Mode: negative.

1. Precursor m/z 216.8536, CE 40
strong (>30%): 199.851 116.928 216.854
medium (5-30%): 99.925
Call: Likely inorganic or metal-containing ion. Elutes at 7.1 min.

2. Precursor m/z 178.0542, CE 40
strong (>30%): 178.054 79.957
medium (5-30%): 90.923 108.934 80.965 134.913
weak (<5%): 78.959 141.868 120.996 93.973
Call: C6H12NO3S-; most likely C6H13NO3S as [M-H]-. No structure assigned. Elutes at 7.1 min.
Fragment ions: m/z 178.054 C6H12NO3S- (precursor); m/z 80.965 HO3S- (loss of C6H11N)
Structure candidates for C6H13NO3S [M-H]-, most likely first: 3-(prop-2-enylamino)propane-1-sulfonic acid, C=CCNCCCS(=O)(=O)O (29%); Cyclamate, O=S(=O)(O)NC1CCCCC1 (12%); something else (59%)

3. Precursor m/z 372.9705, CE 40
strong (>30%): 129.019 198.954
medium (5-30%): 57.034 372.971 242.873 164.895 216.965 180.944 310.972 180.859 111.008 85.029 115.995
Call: Likely inorganic or metal-containing ion. A better scan would help confirm this. Elutes at 7.1 min.

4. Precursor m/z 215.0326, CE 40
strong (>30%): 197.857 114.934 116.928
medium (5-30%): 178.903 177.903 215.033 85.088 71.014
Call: Likely inorganic or metal-containing ion. Elutes at 7.1 min.

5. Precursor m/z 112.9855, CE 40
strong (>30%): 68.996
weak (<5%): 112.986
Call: Tentatively Trifluoroacetic acid, O=C(O)C(F)(F)F or a related isomer (C2HF3O2, [M-H]-). Class: Carboxylic acids and derivatives. The spectrum may be mixed. Elutes at 7.1 min.
Fragment ions: m/z 112.986 C2F3O2- (precursor); m/z 68.996 CF3- (loss of CO2)
Structure candidates for C2HF3O2 [M-H]-, most likely first: Trifluoroacetic acid, O=C(O)C(F)(F)F (49%); something else (51%)

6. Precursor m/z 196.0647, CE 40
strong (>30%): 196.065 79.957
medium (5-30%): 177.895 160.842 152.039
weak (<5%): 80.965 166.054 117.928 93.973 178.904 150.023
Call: [M-H]- of C6H15NO4S, probably 3-[2-hydroxyethyl(methyl)amino]propane-1-sulfonic acid, CN(CCO)CCCS(=O)(=O)O. Class: Organic sulfonic acids and derivatives. Elutes at 7.1 min.
Fragment ions: m/z 196.065 C6H14NO4S- (precursor); m/z 166.054 C5H12NO3S- (loss of CH2O); m/z 152.039 C4H10NO3S- (loss of C2H4O); m/z 80.965 HO3S- (loss of C6H13NO)
Structure candidates for C6H15NO4S [M-H]-, most likely first: 3-[2-hydroxyethyl(methyl)amino]propane-1-sulfonic acid, CN(CCO)CCCS(=O)(=O)O (74%); something else (26%)

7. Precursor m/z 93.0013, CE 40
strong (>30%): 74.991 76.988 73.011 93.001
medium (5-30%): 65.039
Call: Best ion formula, uncertain: C2H5O2S-. Another ion of the same compound would help confirm this. The spectrum may be mixed. Elutes at 7.1 min.

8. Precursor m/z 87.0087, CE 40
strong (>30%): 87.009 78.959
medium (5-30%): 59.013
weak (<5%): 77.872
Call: C3H3O3-; most likely C3H4O3 as [M-H]-. No structure assigned. The spectrum may be mixed. Elutes at 7.1 min.

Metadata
MS platform: Thermo Q Exactive HF-X Orbitrap
Preparation in this study: Tissue (10 mg) extracted in 80% methanol with heavy-labelled internal standards; HILIC ZIC-pHILIC pH 9; Q Exactive HF-X, positive/negative polarity switching, full MS; pooled QC injected regularly.
Run details: method: data-dependent MS/MS, negative mode; run type: pooled QC; material: Brain; chromatography: HILIC; SeQuant ZIC- pHILIC (150 x 2.1mm,5um)
Data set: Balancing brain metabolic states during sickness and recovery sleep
